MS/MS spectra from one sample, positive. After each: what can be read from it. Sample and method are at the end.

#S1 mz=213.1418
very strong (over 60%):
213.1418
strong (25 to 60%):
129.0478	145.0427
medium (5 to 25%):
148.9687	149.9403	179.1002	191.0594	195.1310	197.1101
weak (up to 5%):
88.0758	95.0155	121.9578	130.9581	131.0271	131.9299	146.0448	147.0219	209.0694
Likely inorganic or metal-containing ion. This scan alone may not settle the call. RT 215 s.

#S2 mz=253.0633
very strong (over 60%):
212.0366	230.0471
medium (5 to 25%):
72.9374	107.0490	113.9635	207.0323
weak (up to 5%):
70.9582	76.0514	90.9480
Likely iron adduct ion: FeC10H17N2O2+. RT 215 s.

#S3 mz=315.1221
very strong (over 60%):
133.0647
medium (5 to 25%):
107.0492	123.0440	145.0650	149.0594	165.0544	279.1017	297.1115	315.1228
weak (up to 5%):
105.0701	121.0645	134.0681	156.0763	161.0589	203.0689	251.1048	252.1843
Tentatively 6-Hydroxyenterolactone, O=C1OCC(Cc2cccc(O)c2)C1Cc1cc(O)ccc1O or a related isomer (C18H18O5, [M+H]+). RT 216 s.
Assigned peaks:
  m/z 107.0492 C7H7O+
  m/z 123.0440 C7H7O2+
  m/z 133.0647 C9H9O+
  m/z 145.0650 C10H9O+
  m/z 149.0594 C9H9O2+
  m/z 165.0544 C9H9O3+
  m/z 279.1017 C18H15O3+
  m/z 297.1115 C18H17O4+
  m/z 315.1228 C18H19O5+ (precursor)
Possible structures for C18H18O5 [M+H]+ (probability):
  5-Hydroxyenterolactone, O=C1OCC(Cc2cccc(O)c2)C1Cc1cc(O)cc(O)c1, p=0.26
  4'-Hydroxyenterolactone, O=C1OCC(Cc2ccc(O)c(O)c2)C1Cc1cccc(O)c1, p=0.10
  4-Hydroxyenterolactone, O=C1OCC(Cc2cccc(O)c2)C1Cc1ccc(O)c(O)c1, p=0.08
  6'-Hydroxyenterolactone, O=C1OCC(Cc2cc(O)ccc2O)C1Cc1cccc(O)c1, p=0.04
  6-Hydroxyenterolactone, O=C1OCC(Cc2cccc(O)c2)C1Cc1cc(O)ccc1O, p=0.04
  other, p=0.48

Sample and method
Source: Rattus
Instrument: Q Exactive
Preparation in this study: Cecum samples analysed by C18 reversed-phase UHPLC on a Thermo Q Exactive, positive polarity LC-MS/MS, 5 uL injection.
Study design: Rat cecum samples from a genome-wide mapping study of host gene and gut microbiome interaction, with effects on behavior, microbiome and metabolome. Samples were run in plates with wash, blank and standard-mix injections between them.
Material: cecum
Method: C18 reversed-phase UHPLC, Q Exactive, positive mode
Study: SEED - Rat Cecum
